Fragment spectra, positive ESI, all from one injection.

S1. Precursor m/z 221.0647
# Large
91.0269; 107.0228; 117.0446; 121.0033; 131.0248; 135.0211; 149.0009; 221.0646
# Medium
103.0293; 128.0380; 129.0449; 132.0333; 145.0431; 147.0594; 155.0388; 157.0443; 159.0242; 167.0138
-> Probably not a sample metabolite as such: calcium adduct ion, CaC6H17N2O2S+. Retention time: 124 s.

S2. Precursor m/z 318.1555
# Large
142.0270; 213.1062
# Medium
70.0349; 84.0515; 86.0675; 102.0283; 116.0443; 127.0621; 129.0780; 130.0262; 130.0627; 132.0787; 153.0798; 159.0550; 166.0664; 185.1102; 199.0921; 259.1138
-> No formula scored well. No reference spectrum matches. Retention time: 146 s.

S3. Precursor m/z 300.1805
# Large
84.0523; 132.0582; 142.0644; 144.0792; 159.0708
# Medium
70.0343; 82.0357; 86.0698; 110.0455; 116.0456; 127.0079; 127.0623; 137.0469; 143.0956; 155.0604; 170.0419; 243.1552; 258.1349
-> No formula scored well. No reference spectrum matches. Retention time: 161 s.

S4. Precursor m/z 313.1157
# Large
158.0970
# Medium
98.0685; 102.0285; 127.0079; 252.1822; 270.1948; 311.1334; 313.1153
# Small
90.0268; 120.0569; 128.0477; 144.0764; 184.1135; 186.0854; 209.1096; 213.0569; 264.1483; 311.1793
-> Low-mass fragments fit 158.0970 C11H12N+, 144.0764 C5H10N3O2+. No formula scored well. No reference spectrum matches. Retention time: 177 s.

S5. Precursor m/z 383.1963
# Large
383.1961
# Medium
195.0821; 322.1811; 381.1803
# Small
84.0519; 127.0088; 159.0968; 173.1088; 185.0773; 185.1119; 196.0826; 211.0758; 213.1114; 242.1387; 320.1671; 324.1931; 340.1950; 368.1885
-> Ion formula probably C22H27N2O4+. A better scan would help confirm this. Retention time: 180 s.

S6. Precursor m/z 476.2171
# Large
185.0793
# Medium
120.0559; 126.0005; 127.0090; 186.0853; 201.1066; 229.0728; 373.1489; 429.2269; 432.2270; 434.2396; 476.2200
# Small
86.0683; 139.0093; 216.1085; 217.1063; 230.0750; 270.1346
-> Losses from the precursor: CO2 to 432.2270. No formula scored well. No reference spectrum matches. Retention time: 188 s.

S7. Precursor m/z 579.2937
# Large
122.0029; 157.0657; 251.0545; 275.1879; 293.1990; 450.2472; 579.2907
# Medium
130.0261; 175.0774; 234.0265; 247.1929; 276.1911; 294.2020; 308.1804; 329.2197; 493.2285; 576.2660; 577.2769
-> No formula scored well. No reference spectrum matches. Retention time: 190 s.

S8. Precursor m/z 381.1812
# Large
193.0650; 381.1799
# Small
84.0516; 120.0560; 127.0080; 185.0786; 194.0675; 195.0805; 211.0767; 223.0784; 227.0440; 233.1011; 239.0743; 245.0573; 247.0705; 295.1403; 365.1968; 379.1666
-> Likely formula C22H24N2O4 ([M+H]+, ion C22H25N2O4+). Retention time: 192 s.
Peak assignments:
- m/z 193.0650 C14H9O+
- m/z 195.0805 C14H11O+
- m/z 381.1799 C22H25N2O4+ (precursor)

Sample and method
Organism or sample type: Bondarzewia occidentalis
Mass spectrometer: impact HD
Setting: wild collected, mushroom festival, rural
Material: mushroom fruiting body tissue
Extract: methanol
Project: Mount Pisgah Mushrooms 2019 Samples
Keywords: Mushrooms, Mount Pisgah
